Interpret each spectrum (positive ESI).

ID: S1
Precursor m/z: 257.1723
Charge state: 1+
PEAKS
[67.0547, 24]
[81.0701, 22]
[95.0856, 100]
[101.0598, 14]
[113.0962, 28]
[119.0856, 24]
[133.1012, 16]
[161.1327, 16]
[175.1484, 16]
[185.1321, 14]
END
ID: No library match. Formula candidates: C12H26NaO4+ 0.21. Observed at 458 s.

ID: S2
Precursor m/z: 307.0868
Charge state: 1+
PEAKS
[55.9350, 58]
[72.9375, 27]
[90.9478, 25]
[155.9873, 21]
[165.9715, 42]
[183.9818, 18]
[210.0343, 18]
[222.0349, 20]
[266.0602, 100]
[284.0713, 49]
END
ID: Probably not a sample metabolite as such: iron adduct ion, FeC14H21NO3+. (p = 0.90). Observed at 464 s.

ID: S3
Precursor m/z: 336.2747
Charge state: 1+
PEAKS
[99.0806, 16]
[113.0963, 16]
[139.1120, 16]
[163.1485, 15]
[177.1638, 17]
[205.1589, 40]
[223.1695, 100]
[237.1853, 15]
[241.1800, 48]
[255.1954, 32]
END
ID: C17H38NO5+; most likely C17H34O5 as [M+NH4]+. No structure assigned. (p = 0.78). Observed at 443 s.
Peak assignments: 99.0806: C6H11O+; 113.0963: C7H13O+; 139.1120: C9H15O+ loss of C8H23NO4; 163.1485: C12H19+ loss of C5H19NO5; 177.1638: C13H21+ loss of C4H17NO5; 205.1589: C14H21O+ loss of C3H17NO4; 223.1695: C14H23O2+ loss of C3H15NO3; 237.1853: C15H25O2+ loss of C2H13NO3; 241.1800: C14H25O3+ loss of C3H13NO2; 255.1954: C15H27O3+ loss of C2H11NO2

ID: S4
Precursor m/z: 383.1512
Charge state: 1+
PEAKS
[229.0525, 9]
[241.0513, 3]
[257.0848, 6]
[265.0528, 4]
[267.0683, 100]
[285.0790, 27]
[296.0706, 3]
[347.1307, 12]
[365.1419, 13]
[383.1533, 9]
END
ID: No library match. Formula candidates: C21H24N2O3P+ 0.18. Precursor loses H2O to 365.1419, 2 H2O to 347.1307. Observed at 463 s.

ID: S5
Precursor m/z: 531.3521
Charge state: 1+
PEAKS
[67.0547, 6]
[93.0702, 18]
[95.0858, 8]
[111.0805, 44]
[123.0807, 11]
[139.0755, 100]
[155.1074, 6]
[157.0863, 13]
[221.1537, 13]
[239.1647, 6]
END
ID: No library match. Formula candidates: C28H51O9+ 0.17. Fragments with one fitting formula: 157.0863 C8H13O3+, 139.0755 C8H11O2+, 123.0807 C8H11O+, 111.0805 C7H11O+, 95.0858 C7H11+, 93.0702 C7H9+, 67.0547 C5H7+. Observed at 354 s.

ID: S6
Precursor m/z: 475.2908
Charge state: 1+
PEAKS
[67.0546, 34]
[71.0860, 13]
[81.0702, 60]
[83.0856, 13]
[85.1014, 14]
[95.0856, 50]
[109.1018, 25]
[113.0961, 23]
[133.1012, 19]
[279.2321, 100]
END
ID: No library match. Formula candidates: C24H43O9+ 0.86. Top candidate: [M+H]+ of C24H42O9. Assuming C24H43O9+: fragments: 279.2321 C18H31O2+, 133.1012 C10H13+, 113.0961 C7H13O+, 109.1018 C8H13+, 95.0856 C7H11+, 85.1014 C6H13+, 83.0856 C6H11+, 81.0702 C6H9+, 71.0860 C5H11+, 67.0546 C5H7+. Observed at 441 s.

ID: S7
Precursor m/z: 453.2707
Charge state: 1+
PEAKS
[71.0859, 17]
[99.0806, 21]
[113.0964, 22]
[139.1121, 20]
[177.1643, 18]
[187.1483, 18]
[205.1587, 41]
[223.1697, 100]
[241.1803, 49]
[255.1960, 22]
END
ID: C21H41O10+; most likely C21H40O10 as [M+H]+. No structure assigned. (p = 0.77). Observed at 394 s.
Peak assignments: 71.0859: C5H11+; 99.0806: C6H11O+; 113.0964: C7H13O+; 139.1121: C9H15O+; 177.1643: C13H21+; 187.1483: C14H19+; 205.1587: C14H21O+; 223.1697: C14H23O2+; 241.1803: C14H25O3+; 255.1960: C15H27O3+ loss of C6H14O7

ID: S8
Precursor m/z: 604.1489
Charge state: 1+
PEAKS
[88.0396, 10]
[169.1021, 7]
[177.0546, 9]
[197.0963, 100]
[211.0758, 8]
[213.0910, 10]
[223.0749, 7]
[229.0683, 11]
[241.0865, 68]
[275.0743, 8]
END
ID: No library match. No formula scored well. Fragments with one fitting formula: 88.0396 C3H6NO2+. Observed at 362 s.

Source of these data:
Instrument: Q Exactive
Sample: method: reverse phase C18, positive ESI, Q Exactive; material: Lettuce; extract: methanol-water 4:1
Study: Burger ingredients common human diet
